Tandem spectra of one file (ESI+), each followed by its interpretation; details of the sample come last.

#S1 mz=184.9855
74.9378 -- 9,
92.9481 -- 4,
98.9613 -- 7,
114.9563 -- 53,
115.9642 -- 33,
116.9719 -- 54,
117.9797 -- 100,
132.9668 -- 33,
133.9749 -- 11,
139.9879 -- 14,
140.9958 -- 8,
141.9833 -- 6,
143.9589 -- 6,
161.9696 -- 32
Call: Likely inorganic or metal-containing ion. RT = 397 s

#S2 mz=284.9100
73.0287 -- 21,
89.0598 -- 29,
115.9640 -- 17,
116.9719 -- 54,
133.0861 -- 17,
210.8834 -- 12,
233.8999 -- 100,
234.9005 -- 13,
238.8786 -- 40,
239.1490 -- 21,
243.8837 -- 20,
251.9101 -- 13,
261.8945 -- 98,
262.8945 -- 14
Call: Likely inorganic or metal-containing ion. RT = 376 s

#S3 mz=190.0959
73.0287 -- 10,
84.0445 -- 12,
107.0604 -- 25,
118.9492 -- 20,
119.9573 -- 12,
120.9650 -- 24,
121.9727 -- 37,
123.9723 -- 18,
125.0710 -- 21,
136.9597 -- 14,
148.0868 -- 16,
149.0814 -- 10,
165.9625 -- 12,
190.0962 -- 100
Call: Ion C10H12N3O+, likely [M+H]+ of C10H11N3O; structure open. RT = 381 s

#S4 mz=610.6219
97.1011 -- 5 "C7H13+",
264.2696 -- 5 "C18H34N+",
281.2944 -- 37 "C18H37N2+",
282.2780 -- 91 "C18H36NO+",
283.2823 -- 20,
299.3048 -- 19 "C18H39N2O+",
309.3263 -- 34 "C20H41N2+",
310.3092 -- 100 "C20H40NO+",
311.3126 -- 21,
327.3363 -- 19 "C20H43N2O+",
329.2455 -- 21,
331.2618 -- 5,
565.5641 -- 31 "C36H73N2O2+",
592.5963 -- 6
Call: Best ion formula, uncertain: C38H80N3O2+. This ion alone may not settle the call. RT = 380 s

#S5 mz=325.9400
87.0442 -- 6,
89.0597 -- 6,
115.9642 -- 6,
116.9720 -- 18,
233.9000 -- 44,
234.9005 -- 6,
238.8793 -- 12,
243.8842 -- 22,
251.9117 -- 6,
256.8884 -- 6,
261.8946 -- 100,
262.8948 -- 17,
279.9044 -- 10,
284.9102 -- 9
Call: Likely inorganic or metal-containing ion. RT = 364 s

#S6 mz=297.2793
57.0704 -- 19 "C4H9+",
69.0703 -- 19 "C5H9+",
73.0288 -- 8 "C3H5O2+",
81.0701 -- 15 "C6H9+",
83.0857 -- 21 "C6H11+",
87.0442 -- 100 "C4H7O2+",
95.0857 -- 8 "C7H11+",
97.1015 -- 16 "C7H13+",
107.0855 -- 9 "C8H11+",
109.1014 -- 9 "C8H13+",
121.1014 -- 17 "C9H13+",
135.1167 -- 19 "C10H15+",
175.0966 -- 15,
247.2419 -- 17 "C18H31+"
Call: Ion C19H37O2+, likely [M+H]+ of C19H36O2; structure open. Likely class: Fatty Acyls. RT = 392 s

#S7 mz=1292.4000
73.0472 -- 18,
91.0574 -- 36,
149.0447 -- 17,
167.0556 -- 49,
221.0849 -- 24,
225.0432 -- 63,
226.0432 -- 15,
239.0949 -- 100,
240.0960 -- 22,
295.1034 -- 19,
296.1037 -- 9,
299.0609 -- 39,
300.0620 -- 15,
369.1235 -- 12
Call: Likely siloxane background ion. RT = 379 s

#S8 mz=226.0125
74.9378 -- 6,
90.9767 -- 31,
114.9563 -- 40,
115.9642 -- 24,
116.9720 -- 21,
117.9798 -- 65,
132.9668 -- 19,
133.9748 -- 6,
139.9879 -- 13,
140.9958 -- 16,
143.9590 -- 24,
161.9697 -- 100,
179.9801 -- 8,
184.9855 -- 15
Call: Likely inorganic or metal-containing ion. RT = 392 s

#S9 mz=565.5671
61.0766 -- 1,
236.2368 -- 1,
264.2682 -- 11 "C18H34N+",
281.2947 -- 32 "C18H37N2+",
282.2780 -- 100 "C18H36NO+",
283.2821 -- 17,
299.3051 -- 23 "C18H39N2O+",
300.3085 -- 4,
309.3256 -- 30 "C20H41N2+",
310.3091 -- 91 "C20H40NO+",
311.3131 -- 17,
327.3368 -- 22 "C20H43N2O+",
328.3394 -- 4,
565.5668 -- 10 "C36H73N2O2+ precursor"
Call: Likely N-[2-(hexadecanoylamino)ethyl]octadecanamide, CCCCCCCCCCCCCCCCCC(=O)NCCNC(=O)CCCCCCCCCCCCCCC or a close isomer (C36H72N2O2, [M+H]+). Likely class: Fatty Acyls. RT = 392 s.
Chance of each structure for C36H72N2O2 [M+H]+: N-[2-(hexadecanoylamino)ethyl]octadecanamide, CCCCCCCCCCCCCCCCCC(=O)NCCNC(=O)CCCCCCCCCCCCCCC: 73%; not listed: 27%

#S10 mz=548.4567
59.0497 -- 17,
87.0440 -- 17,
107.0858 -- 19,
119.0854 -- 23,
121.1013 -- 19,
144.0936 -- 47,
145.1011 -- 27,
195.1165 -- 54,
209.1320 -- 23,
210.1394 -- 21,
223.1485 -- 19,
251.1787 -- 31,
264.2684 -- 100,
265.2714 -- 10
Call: Low-mass fragments fit 145.1011 C11H13+, 121.1013 C9H13+, 119.0854 C9H11+, 107.0858 C8H11+, 87.0440 C4H7O2+, 59.0497 C3H7O+. Candidate ion formulas, none certain: C36H58N3O+ 0.15. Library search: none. RT = 372 s

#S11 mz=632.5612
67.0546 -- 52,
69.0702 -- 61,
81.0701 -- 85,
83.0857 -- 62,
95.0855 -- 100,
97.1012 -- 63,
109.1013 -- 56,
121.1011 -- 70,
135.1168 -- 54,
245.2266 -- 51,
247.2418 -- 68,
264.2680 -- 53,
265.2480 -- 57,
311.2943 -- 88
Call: Candidate ion formulas, none certain: C40H74NO4+ 0.66. Top candidate: [M+NH4]+ of C40H70O4. Under C40H74NO4+: assigned ions: 311.2943 C20H39O2+, 264.2680 C18H34N+, 247.2418 C18H31+, 245.2266 C18H29+, 135.1168 C10H15+, 121.1011 C9H13+, 109.1013 C8H13+, 97.1012 C7H13+, 95.0855 C7H11+, 83.0857 C6H11+, 81.0701 C6H9+, 69.0702 C5H9+, 67.0546 C5H7+. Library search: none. RT = 382 s

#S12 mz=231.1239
83.0606 -- 36 "C4H7N2+",
107.0604 -- 17 "C6H7N2+",
118.9495 -- 18,
119.9571 -- 10,
120.9649 -- 12,
121.9728 -- 29,
123.9725 -- 12,
130.0249 -- 16,
148.0869 -- 27 "C8H10N3+",
150.0663 -- 85 "C7H8N3O+",
165.9625 -- 38,
167.9622 -- 19,
188.9786 -- 9,
231.1241 -- 100 "C12H15N4O+ precursor"
Call: Ion C12H15N4O+, likely [M+H]+ of C12H14N4O; structure open. This scan alone may not settle the call. RT = 370 s

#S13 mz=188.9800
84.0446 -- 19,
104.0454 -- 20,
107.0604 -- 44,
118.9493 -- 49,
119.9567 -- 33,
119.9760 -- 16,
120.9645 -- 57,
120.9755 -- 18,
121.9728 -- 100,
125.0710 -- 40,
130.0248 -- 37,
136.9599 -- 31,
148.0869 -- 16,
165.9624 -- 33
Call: Likely inorganic or metal-containing ion. RT = 372 s

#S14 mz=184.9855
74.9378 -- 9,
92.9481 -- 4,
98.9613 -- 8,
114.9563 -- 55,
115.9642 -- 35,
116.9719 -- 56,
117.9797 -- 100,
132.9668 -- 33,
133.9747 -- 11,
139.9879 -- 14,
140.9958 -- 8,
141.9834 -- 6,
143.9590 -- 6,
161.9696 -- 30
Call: Likely inorganic or metal-containing ion. RT = 365 s

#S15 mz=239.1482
73.0287 -- 51 "C3H5O2+",
87.0441 -- 8 "C4H7O2+",
89.0598 -- 100 "C4H9O2+ (*CCOCCO)",
90.0632 -- 2,
107.0706 -- 3,
133.0859 -- 44 "C6H13O3+ (*CCOCCOCCO)",
151.0963 -- 7 "C6H15O4+ (*OCCOCCOCCO)",
175.9852 -- 3,
177.1119 -- 8 "C8H17O4+ (*CCOCCOCCOCCO)",
179.0929 -- 2,
180.0387 -- 2,
195.1227 -- 47 "C8H19O5+",
223.1173 -- 6 "C9H19O6+",
239.1499 -- 3 "C10H23O6+ precursor"
Call: Likely pentaethylene glycol, OCCOCCOCCOCCOCCO (C10H22O6, [M+H]+). Likely class: Organooxygen compounds. RT = 383 s.
Chance of each structure for C10H22O6 [M+H]+: pentaethylene glycol, OCCOCCOCCOCCOCCO: 88%; not listed: 12%

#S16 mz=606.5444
67.0546 -- 73 "C5H7+",
69.0703 -- 41 "C5H9+",
81.0700 -- 96 "C6H9+",
83.0857 -- 33 "C6H11+",
95.0855 -- 100 "C7H11+",
97.1013 -- 30 "C7H13+",
109.1013 -- 86 "C8H13+",
121.1011 -- 43 "C9H13+",
123.1169 -- 57 "C9H15+",
135.1168 -- 30 "C10H15+",
245.2265 -- 33 "C18H29+",
263.2378 -- 41 "C18H31O+",
264.2682 -- 34 "C18H34N+",
307.2625 -- 27 "C20H35O2+"
Call: Best ion formula, uncertain: C38H72NO4+. This scan alone may not settle the call. RT = 377 s

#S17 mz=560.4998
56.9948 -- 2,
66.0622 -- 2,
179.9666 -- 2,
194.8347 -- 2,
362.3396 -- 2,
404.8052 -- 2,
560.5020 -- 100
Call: Composition C34H67NNaO3+; not identified further. This ion alone may not settle the call. RT = 386 s

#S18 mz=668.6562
57.0704 -- 15 "C4H9+",
60.0449 -- 100 "C2H6NO+",
71.0859 -- 12 "C5H11+",
81.0702 -- 11 "C6H9+",
95.0856 -- 15 "C7H11+",
252.2689 -- 10 "C17H34N+",
264.2681 -- 42 "C18H34N+",
265.2515 -- 9 "C18H33O+",
282.2790 -- 60 "C18H36NO+",
300.2892 -- 42 "C18H38NO2+",
318.3002 -- 11 "C18H40NO3+",
368.3887 -- 12 "C24H50NO+",
650.6462 -- 31 "C42H84NO3+",
651.6443 -- 16
Call: Probably Cer 42:0;O3, C42H85NO4, as [M+H]+. RT = 364 s

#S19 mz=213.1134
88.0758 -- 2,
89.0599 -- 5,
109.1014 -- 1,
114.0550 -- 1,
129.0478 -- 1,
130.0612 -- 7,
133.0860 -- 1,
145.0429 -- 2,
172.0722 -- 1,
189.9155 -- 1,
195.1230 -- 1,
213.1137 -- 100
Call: Low-mass fragments fit 109.1014 C8H13+, 89.0599 C4H9O2+, 88.0758 C4H10NO+. Often a marker: 89.0599 (polyethylene glycol unit); isomers are possible. Formula: undetermined. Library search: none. RT = 393 s

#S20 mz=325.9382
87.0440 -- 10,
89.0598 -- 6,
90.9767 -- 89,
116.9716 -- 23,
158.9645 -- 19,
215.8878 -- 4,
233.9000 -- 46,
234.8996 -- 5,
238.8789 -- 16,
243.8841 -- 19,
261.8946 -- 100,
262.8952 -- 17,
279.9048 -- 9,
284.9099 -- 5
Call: Likely inorganic or metal-containing ion. RT = 389 s

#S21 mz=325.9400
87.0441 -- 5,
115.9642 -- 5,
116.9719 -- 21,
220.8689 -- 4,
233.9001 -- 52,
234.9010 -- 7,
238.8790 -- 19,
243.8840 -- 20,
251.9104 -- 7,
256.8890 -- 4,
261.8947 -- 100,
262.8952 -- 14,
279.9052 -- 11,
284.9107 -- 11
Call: Likely inorganic or metal-containing ion. RT = 375 s

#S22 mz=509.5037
73.0290 -- 4 "C3H5O2+",
89.0598 -- 12,
253.2634 -- 29 "C16H33N2+",
254.2473 -- 94 "C16H32NO+",
254.2717 -- 4,
255.2515 -- 16,
271.2739 -- 31 "C16H35N2O+",
281.2946 -- 37 "C18H37N2+",
282.2783 -- 100 "C18H36NO+",
283.2820 -- 19,
299.3046 -- 20 "C18H39N2O+",
300.3091 -- 4,
310.3087 -- 4 "C20H40NO+",
509.5023 -- 11 "C32H65N2O2+ precursor"
Call: Likely N-[2-(tetradecanoylamino)ethyl]hexadecanamide, CCCCCCCCCCCCCCCC(=O)NCCNC(=O)CCCCCCCCCCCCC or a close isomer (C32H64N2O2, [M+H]+). RT = 382 s.
Chance of each structure for C32H64N2O2 [M+H]+: N-[2-(tetradecanoylamino)ethyl]hexadecanamide, CCCCCCCCCCCCCCCC(=O)NCCNC(=O)CCCCCCCCCCCCC: 78%; not listed: 22%

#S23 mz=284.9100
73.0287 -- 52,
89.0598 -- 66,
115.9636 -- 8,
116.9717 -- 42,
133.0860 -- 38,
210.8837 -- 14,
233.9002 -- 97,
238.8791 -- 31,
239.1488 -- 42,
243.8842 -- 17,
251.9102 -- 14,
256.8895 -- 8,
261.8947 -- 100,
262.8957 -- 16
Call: Likely inorganic or metal-containing ion. RT = 387 s

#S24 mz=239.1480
59.0497 -- 2,
73.0287 -- 55 "C3H5O2+",
87.0442 -- 3,
89.0598 -- 100 "C4H9O2+ (*CCOCCO)",
91.0548 -- 2,
107.0705 -- 3,
133.0858 -- 44 "C6H13O3+ (*CCOCCOCCO)",
151.0967 -- 5 "C6H15O4+ (*OCCOCCOCCO)",
175.0970 -- 3,
175.9852 -- 1,
177.1127 -- 6 "C8H17O4+ (*CCOCCOCCOCCO)",
195.1228 -- 47 "C8H19O5+",
223.1179 -- 8 "C9H19O6+",
239.1491 -- 3 "C10H23O6+ precursor"
Call: Likely pentaethylene glycol, OCCOCCOCCOCCOCCO (C10H22O6, [M+H]+). Likely class: Organooxygen compounds. RT = 370 s.
Chance of each structure for C10H22O6 [M+H]+: pentaethylene glycol, OCCOCCOCCOCCOCCO: 88%; not listed: 12%

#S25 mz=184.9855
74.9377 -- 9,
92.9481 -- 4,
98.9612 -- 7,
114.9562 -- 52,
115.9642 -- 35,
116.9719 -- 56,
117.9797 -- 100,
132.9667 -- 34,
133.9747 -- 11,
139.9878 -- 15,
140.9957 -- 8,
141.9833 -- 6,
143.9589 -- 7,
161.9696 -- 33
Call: Likely inorganic or metal-containing ion. RT = 376 s

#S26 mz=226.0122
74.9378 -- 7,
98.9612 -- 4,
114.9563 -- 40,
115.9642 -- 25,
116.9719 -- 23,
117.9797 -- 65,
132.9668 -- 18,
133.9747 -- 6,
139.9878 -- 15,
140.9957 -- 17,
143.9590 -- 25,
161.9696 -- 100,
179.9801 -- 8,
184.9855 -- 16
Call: Likely inorganic or metal-containing ion. RT = 381 s

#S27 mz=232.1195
83.0605 -- 47 "C4H7N2+",
107.0604 -- 20 "C6H7N2+",
120.9491 -- 6,
121.9565 -- 5,
123.9726 -- 12,
130.0247 -- 14,
148.0869 -- 27 "C8H10N3+",
150.0663 -- 100 "C7H8N3O+",
151.0701 -- 8,
167.9625 -- 16,
173.0307 -- 7,
190.0960 -- 7,
191.0929 -- 4 "C9H11N4O+",
232.1199 -- 47 "C11H14N5O+ precursor"
Call: Ion C11H14N5O+, likely [M+H]+ of C11H13N5O; structure open. RT = 367 s

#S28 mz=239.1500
73.0287 -- 51 "C3H5O2+",
87.0444 -- 7 "C4H7O2+",
89.0598 -- 100 "C4H9O2+ (*CCOCCO)",
90.9767 -- 11,
107.0703 -- 7 "C4H11O3+ (*OCCOCCO)",
133.0861 -- 42 "C6H13O3+ (*CCOCCOCCO)",
151.0976 -- 3,
177.1120 -- 3,
180.0377 -- 3,
195.1229 -- 40 "C8H19O5+",
198.1042 -- 3,
198.1254 -- 2,
223.1179 -- 10 "C9H19O6+",
239.1496 -- 6 "C10H23O6+ precursor"
Call: Likely pentaethylene glycol, OCCOCCOCCOCCOCCO (C10H22O6, [M+H]+). Likely class: Organooxygen compounds. RT = 394 s.
Chance of each structure for C10H22O6 [M+H]+: pentaethylene glycol, OCCOCCOCCOCCOCCO: 88%; not listed: 12%

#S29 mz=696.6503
57.0703 -- 11 "C4H9+",
60.0449 -- 100 "C2H6NO+",
67.0546 -- 16 "C5H7+",
71.0860 -- 10 "C5H11+",
81.0702 -- 19 "C6H9+",
83.0857 -- 19 "C6H11+",
95.0856 -- 26 "C7H11+",
97.1012 -- 11 "C7H13+",
107.0858 -- 16 "C8H11+",
119.0855 -- 19 "C9H11+",
262.2529 -- 49 "C18H32N+",
280.2629 -- 61 "C18H34NO+",
298.2750 -- 19 "C18H36NO2+",
678.6348 -- 22 "C43H84NO4+"
Call: Ion C43H86NO5+, likely [M+H]+ of C43H85NO5; structure open. RT = 363 s

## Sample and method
Organism or sample type: Homo sapiens
Instrument: Q Exactive
Run type: standard
Method: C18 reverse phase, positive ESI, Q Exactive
Extract: ethanol-water (9:1)
